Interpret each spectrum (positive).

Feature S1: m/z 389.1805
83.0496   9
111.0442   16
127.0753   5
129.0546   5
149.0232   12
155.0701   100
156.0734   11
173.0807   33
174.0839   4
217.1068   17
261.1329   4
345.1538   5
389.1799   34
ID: Tentatively 1,4,7,14,17-pentaoxacyclotricosane-8,13,18,23-tetrone, O=C1CCCCC(=O)OCCOC(=O)CCCCC(=O)OCCOCCO1 (C18H28O9, [M+H]+). (p = 0.65). RT = 6.3 min.
Chance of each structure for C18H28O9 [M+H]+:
  1,4,7,14,17-pentaoxacyclotricosane-8,13,18,23-tetrone, O=C1CCCCC(=O)OCCOC(=O)CCCCC(=O)OCCOCCO1 0.65
  not listed 0.35
Assigned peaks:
  83.0496 C5H7O+
  111.0442 C6H7O2+
  127.0753 C7H11O2+
  129.0546 C6H9O3+
  149.0232 C8H5O3+
  217.1068 C10H17O5+
  345.1538 C16H25O8+
  389.1799 C18H29O9+ precursor

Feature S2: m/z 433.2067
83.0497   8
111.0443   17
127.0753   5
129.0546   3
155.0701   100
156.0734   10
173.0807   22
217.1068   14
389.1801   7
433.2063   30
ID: Tentatively 1,4,7,14,17,20-hexaoxacyclohexacosane-8,13,21,26-tetrone, O=C1CCCCC(=O)OCCOCCOC(=O)CCCCC(=O)OCCOCCO1 (C20H32O10, [M+H]+). Likely class: Carboxylic acids and derivatives. (p = 0.67). RT = 6.1 min.
Chance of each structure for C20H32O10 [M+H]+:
  1,4,7,14,17,20-hexaoxacyclohexacosane-8,13,21,26-tetrone, O=C1CCCCC(=O)OCCOCCOC(=O)CCCCC(=O)OCCOCCO1 0.67
  not listed 0.33
Assigned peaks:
  83.0497 C5H7O+
  111.0443 C6H7O2+
  127.0753 C7H11O2+
  217.1068 C10H17O5+
  389.1801 C18H29O9+
  433.2063 C20H33O10+ precursor

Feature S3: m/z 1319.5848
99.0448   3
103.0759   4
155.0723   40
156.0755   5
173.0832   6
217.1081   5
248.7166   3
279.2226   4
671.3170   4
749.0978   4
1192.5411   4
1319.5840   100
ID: The ion is C60H96NaO30+. This ion alone may not settle the call. RT = 6.4 min

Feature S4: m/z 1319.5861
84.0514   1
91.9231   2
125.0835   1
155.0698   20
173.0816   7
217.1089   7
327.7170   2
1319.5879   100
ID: Ion C60H96NaO30+, likely [2M+Na]+ of C30H48O15; structure open. Likely class: Carboxylic acids and derivatives. This ion alone may not settle the call. (p = 0.89). RT = 6.3 min.
Assigned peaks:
  217.1089 C10H17O5+
  1319.5879 C60H96NaO30+ precursor

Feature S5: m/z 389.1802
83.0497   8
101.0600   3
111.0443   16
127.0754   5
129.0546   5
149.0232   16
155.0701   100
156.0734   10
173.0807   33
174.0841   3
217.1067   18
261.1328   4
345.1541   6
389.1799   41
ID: Tentatively 1,4,7,14,17-pentaoxacyclotricosane-8,13,18,23-tetrone, O=C1CCCCC(=O)OCCOC(=O)CCCCC(=O)OCCOCCO1 (C18H28O9, [M+H]+). (p = 0.65). RT = 6.5 min.
Chance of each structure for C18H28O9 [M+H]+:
  1,4,7,14,17-pentaoxacyclotricosane-8,13,18,23-tetrone, O=C1CCCCC(=O)OCCOC(=O)CCCCC(=O)OCCOCCO1 0.65
  not listed 0.35
Assigned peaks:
  83.0497 C5H7O+
  111.0443 C6H7O2+
  127.0754 C7H11O2+
  129.0546 C6H9O3+
  149.0232 C8H5O3+
  217.1067 C10H17O5+
  261.1328 C12H21O6+
  345.1541 C16H25O8+
  389.1799 C18H29O9+ precursor

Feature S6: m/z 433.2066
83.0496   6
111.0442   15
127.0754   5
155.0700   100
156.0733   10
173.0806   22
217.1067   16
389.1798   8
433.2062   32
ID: Tentatively 1,4,7,14,17,20-hexaoxacyclohexacosane-8,13,21,26-tetrone, O=C1CCCCC(=O)OCCOCCOC(=O)CCCCC(=O)OCCOCCO1 (C20H32O10, [M+H]+). Likely class: Carboxylic acids and derivatives. (p = 0.67). RT = 6.3 min.
Chance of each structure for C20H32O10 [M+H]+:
  1,4,7,14,17,20-hexaoxacyclohexacosane-8,13,21,26-tetrone, O=C1CCCCC(=O)OCCOCCOC(=O)CCCCC(=O)OCCOCCO1 0.67
  not listed 0.33
Assigned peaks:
  83.0496 C5H7O+
  111.0442 C6H7O2+
  127.0754 C7H11O2+
  217.1067 C10H17O5+
  389.1798 C18H29O9+
  433.2062 C20H33O10+ precursor

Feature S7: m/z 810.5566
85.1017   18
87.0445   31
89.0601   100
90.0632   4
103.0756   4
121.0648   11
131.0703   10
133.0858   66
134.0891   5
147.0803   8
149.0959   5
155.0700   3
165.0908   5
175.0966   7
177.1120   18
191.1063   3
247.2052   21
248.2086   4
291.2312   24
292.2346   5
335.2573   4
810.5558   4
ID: Tentatively CCCCCCCCCc1ccc(OCCOCCOCCOCCOCCOCCOCCOCCOCCOCCOCCOCCOCCO)cc1 or a related isomer (C41H76O14, [M+NH4]+). Likely class: Phenol ethers. (p = 0.52). RT = 6.5 min.
Chance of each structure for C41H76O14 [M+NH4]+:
  CCCCCCCCCc1ccc(OCCOCCOCCOCCOCCOCCOCCOCCOCCOCCOCCOCCOCCO)cc1 0.23
  CCCCCCC(C)(C)c1ccc(OCCOCCOCCOCCOCCOCCOCCOCCOCCOCCOCCOCCOCCO)cc1 0.05
  CCC(C)CCC(CC)c1ccc(OCCOCCOCCOCCOCCOCCOCCOCCOCCOCCOCCOCCOCCO)cc1 0.05
  CCCCCC(C)(CC)c1ccc(OCCOCCOCCOCCOCCOCCOCCOCCOCCOCCOCCOCCOCCO)cc1 0.03
  not listed 0.64
Assigned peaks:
  85.1017 C6H13+
  87.0445 C4H7O2+
  89.0601 C4H9O2+
  121.0648 C8H9O+
  131.0703 C6H11O3+
  147.0803 C10H11O+
  149.0959 C10H13O+
  165.0908 C10H13O2+
  175.0966 C8H15O4+
  177.1120 C8H17O4+
  247.2052 C17H27O+
  291.2312 C19H31O2+
  810.5558 C41H80NO14+ precursor

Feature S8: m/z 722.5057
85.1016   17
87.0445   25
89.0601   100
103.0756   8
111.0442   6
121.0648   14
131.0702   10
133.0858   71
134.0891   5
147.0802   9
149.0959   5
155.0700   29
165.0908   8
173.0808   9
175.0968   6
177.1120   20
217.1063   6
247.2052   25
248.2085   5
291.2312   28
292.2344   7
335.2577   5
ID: Tentatively CCCCCCCCCc1ccc(OCCOCCOCCOCCOCCOCCOCCOCCOCCOCCOCCO)cc1 or a related isomer (C37H68O12, [M+NH4]+). Likely class: Phenol ethers. (p = 0.52). RT = 6.5 min.
Chance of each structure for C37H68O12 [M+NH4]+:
  CCCCCCCCCc1ccc(OCCOCCOCCOCCOCCOCCOCCOCCOCCOCCOCCO)cc1 0.34
  CCCCCCC(C)(C)c1ccc(OCCOCCOCCOCCOCCOCCOCCOCCOCCOCCOCCO)cc1 0.09
  CCC(C)CCC(CC)c1ccc(OCCOCCOCCOCCOCCOCCOCCOCCOCCOCCOCCO)cc1 0.04
  not listed 0.53
Assigned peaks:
  85.1016 C6H13+
  87.0445 C4H7O2+
  89.0601 C4H9O2+
  103.0756 C5H11O2+
  111.0442 C6H7O2+
  121.0648 C8H9O+
  131.0702 C6H11O3+
  147.0802 C10H11O+
  149.0959 C10H13O+
  165.0908 C10H13O2+
  175.0968 C8H15O4+
  177.1120 C8H17O4+
  217.1063 C10H17O5+
  247.2052 C17H27O+
  291.2312 C19H31O2+
  335.2577 C21H35O3+

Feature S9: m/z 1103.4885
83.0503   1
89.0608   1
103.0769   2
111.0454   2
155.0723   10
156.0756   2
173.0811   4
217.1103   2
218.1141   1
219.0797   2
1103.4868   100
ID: Ion formula probably C52H79O25+. This scan alone may not settle the call. RT = 6.1 min

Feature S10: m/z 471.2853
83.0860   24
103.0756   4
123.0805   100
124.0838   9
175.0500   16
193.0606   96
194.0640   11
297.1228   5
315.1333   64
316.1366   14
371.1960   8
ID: Ion formula probably C27H39N2O5+. (p = 0.52). RT = 6.4 min.
Assigned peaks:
  83.0860 C6H11+
  123.0805 C8H11O+
  175.0500 C9H7N2O2+
  193.0606 C9H9N2O3+
  297.1228 C17H17N2O3+
  315.1333 C17H19N2O4+
  371.1960 C21H27N2O4+

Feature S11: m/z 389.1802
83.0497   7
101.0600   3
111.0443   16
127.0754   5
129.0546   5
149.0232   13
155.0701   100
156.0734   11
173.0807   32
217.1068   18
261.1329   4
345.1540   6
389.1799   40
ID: Tentatively 1,4,7,14,17-pentaoxacyclotricosane-8,13,18,23-tetrone, O=C1CCCCC(=O)OCCOC(=O)CCCCC(=O)OCCOCCO1 (C18H28O9, [M+H]+). (p = 0.65). RT = 6.2 min.
Chance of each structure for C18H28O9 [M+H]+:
  1,4,7,14,17-pentaoxacyclotricosane-8,13,18,23-tetrone, O=C1CCCCC(=O)OCCOC(=O)CCCCC(=O)OCCOCCO1 0.65
  not listed 0.35
Assigned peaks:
  83.0497 C5H7O+
  111.0443 C6H7O2+
  127.0754 C7H11O2+
  129.0546 C6H9O3+
  149.0232 C8H5O3+
  217.1068 C10H17O5+
  345.1540 C16H25O8+
  389.1799 C18H29O9+ precursor

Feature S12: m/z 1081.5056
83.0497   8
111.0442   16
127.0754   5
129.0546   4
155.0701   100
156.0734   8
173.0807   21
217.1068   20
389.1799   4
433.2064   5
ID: Ion formula probably C50H81O25+. (p = 0.56). RT = 6.1 min.
Assigned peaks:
  83.0497 C5H7O+
  111.0442 C6H7O2+
  127.0754 C7H11O2+
  129.0546 C6H9O3+
  217.1068 C10H17O5+
  389.1799 C18H29O9+
  433.2064 C20H33O10+

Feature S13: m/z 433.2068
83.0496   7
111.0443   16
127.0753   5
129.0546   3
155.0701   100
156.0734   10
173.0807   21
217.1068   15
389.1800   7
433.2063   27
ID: Tentatively 1,4,7,14,17,20-hexaoxacyclohexacosane-8,13,21,26-tetrone, O=C1CCCCC(=O)OCCOCCOC(=O)CCCCC(=O)OCCOCCO1 (C20H32O10, [M+H]+). Likely class: Carboxylic acids and derivatives. (p = 0.67). RT = 6.4 min.
Chance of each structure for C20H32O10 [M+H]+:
  1,4,7,14,17,20-hexaoxacyclohexacosane-8,13,21,26-tetrone, O=C1CCCCC(=O)OCCOCCOC(=O)CCCCC(=O)OCCOCCO1 0.67
  not listed 0.33
Assigned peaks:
  83.0496 C5H7O+
  111.0443 C6H7O2+
  127.0753 C7H11O2+
  217.1068 C10H17O5+
  389.1800 C18H29O9+
  433.2063 C20H33O10+ precursor

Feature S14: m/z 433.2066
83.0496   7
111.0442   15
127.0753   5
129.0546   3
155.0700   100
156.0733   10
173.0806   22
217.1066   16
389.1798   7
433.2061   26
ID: Tentatively 1,4,7,14,17,20-hexaoxacyclohexacosane-8,13,21,26-tetrone, O=C1CCCCC(=O)OCCOCCOC(=O)CCCCC(=O)OCCOCCO1 (C20H32O10, [M+H]+). Likely class: Carboxylic acids and derivatives. (p = 0.67). RT = 6.5 min.
Chance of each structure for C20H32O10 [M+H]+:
  1,4,7,14,17,20-hexaoxacyclohexacosane-8,13,21,26-tetrone, O=C1CCCCC(=O)OCCOCCOC(=O)CCCCC(=O)OCCOCCO1 0.67
  not listed 0.33
Assigned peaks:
  83.0496 C5H7O+
  111.0442 C6H7O2+
  127.0753 C7H11O2+
  217.1066 C10H17O5+
  389.1798 C18H29O9+
  433.2061 C20H33O10+ precursor

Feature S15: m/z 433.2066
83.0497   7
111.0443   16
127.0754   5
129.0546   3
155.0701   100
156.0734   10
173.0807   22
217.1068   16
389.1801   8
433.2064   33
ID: Tentatively 1,4,7,14,17,20-hexaoxacyclohexacosane-8,13,21,26-tetrone, O=C1CCCCC(=O)OCCOCCOC(=O)CCCCC(=O)OCCOCCO1 (C20H32O10, [M+H]+). Likely class: Carboxylic acids and derivatives. (p = 0.67). RT = 6.2 min.
Chance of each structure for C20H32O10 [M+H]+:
  1,4,7,14,17,20-hexaoxacyclohexacosane-8,13,21,26-tetrone, O=C1CCCCC(=O)OCCOCCOC(=O)CCCCC(=O)OCCOCCO1 0.67
  not listed 0.33
Assigned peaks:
  83.0497 C5H7O+
  111.0443 C6H7O2+
  127.0754 C7H11O2+
  217.1068 C10H17O5+
  389.1801 C18H29O9+
  433.2064 C20H33O10+ precursor

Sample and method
Species: Homo sapiens
Acquired on: Q Exactive
Preparation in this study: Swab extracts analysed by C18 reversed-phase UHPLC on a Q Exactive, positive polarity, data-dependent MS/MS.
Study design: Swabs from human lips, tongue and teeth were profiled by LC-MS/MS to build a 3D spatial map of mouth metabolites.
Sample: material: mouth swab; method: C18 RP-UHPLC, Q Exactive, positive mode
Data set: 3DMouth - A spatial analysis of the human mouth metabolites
